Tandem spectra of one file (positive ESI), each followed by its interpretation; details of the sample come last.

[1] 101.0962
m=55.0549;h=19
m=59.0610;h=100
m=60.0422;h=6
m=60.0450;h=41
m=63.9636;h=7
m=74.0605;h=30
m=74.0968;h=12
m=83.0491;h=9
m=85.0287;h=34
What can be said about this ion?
Ion formula probably C6H13O+. Some main peaks are unassigned, so the spectrum may be mixed. RT = 9.7 min

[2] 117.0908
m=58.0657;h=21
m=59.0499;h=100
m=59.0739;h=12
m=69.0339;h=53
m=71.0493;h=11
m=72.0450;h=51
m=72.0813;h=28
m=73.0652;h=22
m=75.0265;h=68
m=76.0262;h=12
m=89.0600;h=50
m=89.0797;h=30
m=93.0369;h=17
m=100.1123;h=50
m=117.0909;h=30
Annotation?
Ion formula probably C6H13O2+. Possibly formed in the source. Some main peaks are unassigned, so the spectrum may be mixed. RT = 9.7 min

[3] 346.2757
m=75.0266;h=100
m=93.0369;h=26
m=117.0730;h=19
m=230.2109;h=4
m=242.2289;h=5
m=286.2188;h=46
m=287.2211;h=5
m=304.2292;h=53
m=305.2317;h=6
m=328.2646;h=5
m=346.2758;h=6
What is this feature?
Losses from the precursor: C3H6 to 304.2292. Tentative formulas, best first: C19H40NO2S+ (79% of fragment height). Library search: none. RT = 9.7 min

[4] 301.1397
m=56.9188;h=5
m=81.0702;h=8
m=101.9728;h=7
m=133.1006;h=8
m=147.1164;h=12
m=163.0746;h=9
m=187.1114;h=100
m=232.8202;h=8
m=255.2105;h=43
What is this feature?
C16H22NaO4+; most likely C16H22O4 as [M+Na]+. No structure assigned. (p = 0.89). RT = 9.7 min.
Peaks:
187.1114 = C13H15O+
163.0746 = C10H11O2+
147.1164 = C11H15+
133.1006 = C10H13+
81.0702 = C6H9+

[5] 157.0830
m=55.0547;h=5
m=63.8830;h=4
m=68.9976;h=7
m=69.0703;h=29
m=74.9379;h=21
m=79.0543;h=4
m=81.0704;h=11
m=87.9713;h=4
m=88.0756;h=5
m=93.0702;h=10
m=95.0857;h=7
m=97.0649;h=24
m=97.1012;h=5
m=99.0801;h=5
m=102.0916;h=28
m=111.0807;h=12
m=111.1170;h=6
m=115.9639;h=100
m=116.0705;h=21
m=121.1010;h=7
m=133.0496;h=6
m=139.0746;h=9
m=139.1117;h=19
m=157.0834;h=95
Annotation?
Ion formula probably C6H14NaO3+. This ion alone may not settle the call. Some main peaks are unassigned, so the spectrum may be mixed. RT = 9.7 min

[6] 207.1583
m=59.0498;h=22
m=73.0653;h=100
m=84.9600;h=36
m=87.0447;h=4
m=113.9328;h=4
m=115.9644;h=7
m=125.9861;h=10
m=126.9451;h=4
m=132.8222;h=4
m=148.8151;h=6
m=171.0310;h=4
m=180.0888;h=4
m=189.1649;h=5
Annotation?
C10H23O4+; most likely C10H22O4 as [M+H]+. No structure assigned. Class: Organooxygen compounds. This scan alone may not settle the call. (p = 0.89). RT = 9.7 min.
Ranked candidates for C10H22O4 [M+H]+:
COCC(C)OCC(C)OCC(C)O 39%
2-[2-(2-methoxypropoxy)propoxy]propan-1-ol, COC(C)COC(C)COC(C)CO 9%
2-[1-(1-methoxypropan-2-yloxy)propan-2-yloxy]propan-1-ol, COCC(C)OCC(C)OC(C)CO 3%
1-[1-(2-methoxypropoxy)propan-2-yloxy]propan-2-ol, COC(C)COCC(C)OCC(C)O 3%
none of these 46%
Peaks:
87.0447 = C4H7O2+
73.0653 = C4H9O+
59.0498 = C3H7O+

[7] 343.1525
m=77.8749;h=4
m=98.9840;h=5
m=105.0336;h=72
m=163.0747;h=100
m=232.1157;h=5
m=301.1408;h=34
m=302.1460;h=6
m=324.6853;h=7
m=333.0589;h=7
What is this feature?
[M+H]+ of C20H22O5; a weak lead is Di(propylene glycol) dibenzoate, CC(COCC(C)OC(=O)c1ccccc1)OC(=O)c1ccccc1 or something close to it. This scan alone may not settle the call. (p = 0.69). RT = 9.8 min.
Ranked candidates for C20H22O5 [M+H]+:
Di(propylene glycol) dibenzoate, CC(COCC(C)OC(=O)c1ccccc1)OC(=O)c1ccccc1 44%
2-(2-benzoyloxypropoxy)propyl benzoate, CC(COC(=O)c1ccccc1)OCC(C)OC(=O)c1ccccc1 17%
3-(3-benzoyloxypropoxy)propyl benzoate, O=C(OCCCOCCCOC(=O)c1ccccc1)c1ccccc1 8%
2-(1-benzoyloxypropan-2-yloxy)propyl benzoate, CC(COC(=O)c1ccccc1)OC(C)COC(=O)c1ccccc1 5%
3-(2-benzoyloxypropoxy)propyl benzoate, CC(COCCCOC(=O)c1ccccc1)OC(=O)c1ccccc1 3%
none of these 23%
Peaks:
163.0747 = C10H11O2+
105.0336 = C7H5O+

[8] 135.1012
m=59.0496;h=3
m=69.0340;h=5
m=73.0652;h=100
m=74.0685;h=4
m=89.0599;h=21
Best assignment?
Likely 2-(2-Ethoxyethoxy)ethanol, CCOCCOCCO (C6H14O3, [M+H]+). (p = 0.80). RT = 9.8 min.
Ranked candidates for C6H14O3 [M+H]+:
2-(2-Ethoxyethoxy)ethanol, CCOCCOCCO 80%
none of these 20%
Peaks:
89.0599 = C4H9O2+ (loss of C2H6O)
73.0652 = C4H9O+ (*CCOCC)
69.0340 = C4H5O+ (loss of C2H10O2)

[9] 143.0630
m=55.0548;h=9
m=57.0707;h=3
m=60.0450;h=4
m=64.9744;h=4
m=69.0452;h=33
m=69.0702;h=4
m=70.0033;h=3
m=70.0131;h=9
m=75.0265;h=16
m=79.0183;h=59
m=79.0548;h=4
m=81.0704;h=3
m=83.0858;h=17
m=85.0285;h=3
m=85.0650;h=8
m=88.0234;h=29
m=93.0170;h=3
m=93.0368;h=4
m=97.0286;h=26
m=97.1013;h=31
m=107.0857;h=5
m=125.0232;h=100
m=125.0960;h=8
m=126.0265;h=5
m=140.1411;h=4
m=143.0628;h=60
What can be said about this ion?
Ion formula probably C6H11N2S+. This spectrum alone may not be enough to confirm it. Some main peaks are unassigned, so the spectrum may be mixed. RT = 9.8 min

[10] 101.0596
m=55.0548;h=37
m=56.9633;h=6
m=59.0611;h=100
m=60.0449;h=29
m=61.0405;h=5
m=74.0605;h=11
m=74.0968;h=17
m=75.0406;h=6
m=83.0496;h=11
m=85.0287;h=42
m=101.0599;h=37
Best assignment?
Ion formula C5H9O2+; adduct and structure open. RT = 9.8 min

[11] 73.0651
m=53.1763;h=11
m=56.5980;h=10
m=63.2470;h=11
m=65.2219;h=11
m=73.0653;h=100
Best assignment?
Ion formula probably C4H9O+. This scan alone may not settle the call. RT = 9.8 min

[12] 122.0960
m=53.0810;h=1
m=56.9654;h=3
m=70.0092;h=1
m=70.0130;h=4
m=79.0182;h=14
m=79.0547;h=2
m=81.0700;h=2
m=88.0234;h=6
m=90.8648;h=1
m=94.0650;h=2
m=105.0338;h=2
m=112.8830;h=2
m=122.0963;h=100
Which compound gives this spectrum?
Ion formula C8H12N+; adduct and structure open. This scan alone may not settle the call. RT = 9.8 min

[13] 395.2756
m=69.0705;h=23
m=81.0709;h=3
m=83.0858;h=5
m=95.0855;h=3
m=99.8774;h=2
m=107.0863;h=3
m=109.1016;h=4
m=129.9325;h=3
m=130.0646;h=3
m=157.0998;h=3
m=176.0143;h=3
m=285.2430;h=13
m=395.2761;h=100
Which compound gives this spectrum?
Probably MG 18:1;O, C21H40O5, as [M+Na]+. This ion alone may not settle the call. (p = 0.80). RT = 9.9 min.
Peaks:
395.2761 = C21H40NaO5+ precursor
285.2430 = C17H33O3+
109.1016 = C8H13+
107.0863 = C8H11+
95.0855 = C7H11+
83.0858 = C6H11+
69.0705 = C5H9+

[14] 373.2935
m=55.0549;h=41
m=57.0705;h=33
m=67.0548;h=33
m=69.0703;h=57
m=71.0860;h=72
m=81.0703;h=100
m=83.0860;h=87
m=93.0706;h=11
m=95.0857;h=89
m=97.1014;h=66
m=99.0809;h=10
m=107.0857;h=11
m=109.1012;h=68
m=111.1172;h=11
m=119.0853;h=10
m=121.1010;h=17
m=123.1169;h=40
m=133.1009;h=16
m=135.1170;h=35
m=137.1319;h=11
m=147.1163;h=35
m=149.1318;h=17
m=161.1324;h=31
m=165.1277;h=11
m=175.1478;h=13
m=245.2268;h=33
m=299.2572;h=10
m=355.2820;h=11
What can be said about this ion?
A weak lead: MG 18:1;O, C21H40O5, [M+H]+. (p = 0.56). RT = 9.9 min.
Peaks:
355.2820 = C21H39O4+ (loss of H2O)
299.2572 = C18H35O3+ (loss of C3H6O2)
245.2268 = C18H29+
175.1478 = C13H19+
165.1277 = C11H17O+
161.1324 = C12H17+
149.1318 = C11H17+
147.1163 = C11H15+
137.1319 = C10H17+
135.1170 = C10H15+
133.1009 = C10H13+
123.1169 = C9H15+
121.1010 = C9H13+
119.0853 = C9H11+
111.1172 = C8H15+
109.1012 = C8H13+
107.0857 = C8H11+
99.0809 = C6H11O+
97.1014 = C7H13+
95.0857 = C7H11+
93.0706 = C7H9+
83.0860 = C6H11+
81.0703 = C6H9+
71.0860 = C5H11+
69.0703 = C5H9+
67.0548 = C5H7+
57.0705 = C4H9+
55.0549 = C4H7+

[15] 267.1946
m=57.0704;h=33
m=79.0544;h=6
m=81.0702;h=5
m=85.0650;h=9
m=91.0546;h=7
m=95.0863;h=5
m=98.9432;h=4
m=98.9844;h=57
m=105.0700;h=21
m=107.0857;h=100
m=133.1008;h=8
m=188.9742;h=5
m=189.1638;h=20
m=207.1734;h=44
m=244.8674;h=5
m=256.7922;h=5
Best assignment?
C16H27O3+; most likely C16H26O3 as [M+H]+. No structure assigned. (p = 0.75). RT = 9.9 min.
Ranked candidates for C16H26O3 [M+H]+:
Juvabione, COC(=O)C1=CCC(C(C)CC(=O)CC(C)C)CC1 29%
none of these 71%
Peaks:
207.1734 = C14H23O+ (loss of C2H4O2)
189.1638 = C14H21+ (loss of C2H6O3)
133.1008 = C10H13+
107.0857 = C8H11+
105.0700 = C8H9+
95.0863 = C7H11+
91.0546 = C7H7+
85.0650 = C5H9O+
81.0702 = C6H9+
79.0544 = C6H7+
57.0704 = C4H9+

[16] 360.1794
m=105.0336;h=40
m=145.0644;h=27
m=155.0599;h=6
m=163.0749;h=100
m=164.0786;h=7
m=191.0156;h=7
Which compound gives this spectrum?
Tentatively Di(propylene glycol) dibenzoate, CC(COCC(C)OC(=O)c1ccccc1)OC(=O)c1ccccc1 (C20H22O5, [M+NH4]+). (p = 0.61). RT = 9.9 min.
Ranked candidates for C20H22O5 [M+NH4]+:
Di(propylene glycol) dibenzoate, CC(COCC(C)OC(=O)c1ccccc1)OC(=O)c1ccccc1 61%
2-(2-benzoyloxypropoxy)propyl benzoate, CC(COC(=O)c1ccccc1)OCC(C)OC(=O)c1ccccc1 14%
2-(1-benzoyloxypropan-2-yloxy)propyl benzoate, CC(COC(=O)c1ccccc1)OC(C)COC(=O)c1ccccc1 6%
3-(3-benzoyloxypropoxy)propyl benzoate, O=C(OCCCOCCCOC(=O)c1ccccc1)c1ccccc1 4%
none of these 15%
Peaks:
163.0749 = C10H11O2+
145.0644 = C10H9O+
105.0336 = C7H5O+

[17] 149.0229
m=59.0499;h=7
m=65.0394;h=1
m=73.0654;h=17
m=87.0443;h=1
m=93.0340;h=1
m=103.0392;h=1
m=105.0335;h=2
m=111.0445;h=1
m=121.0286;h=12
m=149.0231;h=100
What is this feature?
Ion formula C8H5O3+; adduct and structure open. RT = 9.9 min

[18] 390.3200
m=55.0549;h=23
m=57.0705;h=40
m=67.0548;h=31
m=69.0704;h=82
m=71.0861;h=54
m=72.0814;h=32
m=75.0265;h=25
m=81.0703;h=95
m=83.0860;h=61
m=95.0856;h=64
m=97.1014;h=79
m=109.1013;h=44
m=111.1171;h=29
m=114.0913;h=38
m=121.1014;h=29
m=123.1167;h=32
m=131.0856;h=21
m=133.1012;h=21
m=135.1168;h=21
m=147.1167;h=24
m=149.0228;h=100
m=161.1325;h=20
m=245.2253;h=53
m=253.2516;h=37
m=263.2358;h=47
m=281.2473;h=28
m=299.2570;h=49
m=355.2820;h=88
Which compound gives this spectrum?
Ion formula C21H44NO5+; adduct and structure open. (p = 1.00). RT = 9.9 min.
Peaks:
355.2820 = C21H39O4+ (loss of H2O + NH3)
299.2570 = C18H35O3+ (loss of C3H9NO2)
281.2473 = C18H33O2+
263.2358 = C18H31O+
253.2516 = C17H33O+
245.2253 = C18H29+
161.1325 = C12H17+
147.1167 = C11H15+
135.1168 = C10H15+
133.1012 = C10H13+
131.0856 = C10H11+
123.1167 = C9H15+
121.1014 = C9H13+
111.1171 = C8H15+
109.1013 = C8H13+
97.1014 = C7H13+
95.0856 = C7H11+
83.0860 = C6H11+
81.0703 = C6H9+
71.0861 = C5H11+
69.0704 = C5H9+
67.0548 = C5H7+
57.0705 = C4H9+
55.0549 = C4H7+

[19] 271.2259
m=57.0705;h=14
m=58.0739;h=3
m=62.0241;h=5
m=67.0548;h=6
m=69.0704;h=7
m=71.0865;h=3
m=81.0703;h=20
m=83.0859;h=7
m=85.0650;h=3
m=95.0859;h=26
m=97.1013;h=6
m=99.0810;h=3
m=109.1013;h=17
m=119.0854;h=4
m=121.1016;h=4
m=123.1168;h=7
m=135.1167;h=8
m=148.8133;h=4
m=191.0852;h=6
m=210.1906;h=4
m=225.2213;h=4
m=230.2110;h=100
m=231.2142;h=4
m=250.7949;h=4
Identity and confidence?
C16H31O3+; most likely C16H30O3 as [M+H]+. No structure assigned. Some main peaks are unassigned, so the spectrum may be mixed. RT = 9.9 min

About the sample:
Listed for the study as a whole: Bacteria, Fungi
MS platform: Q Exactive Plus
Sample: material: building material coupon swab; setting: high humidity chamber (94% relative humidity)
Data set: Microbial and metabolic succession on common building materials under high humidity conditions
Keywords: metabolomics, built environment
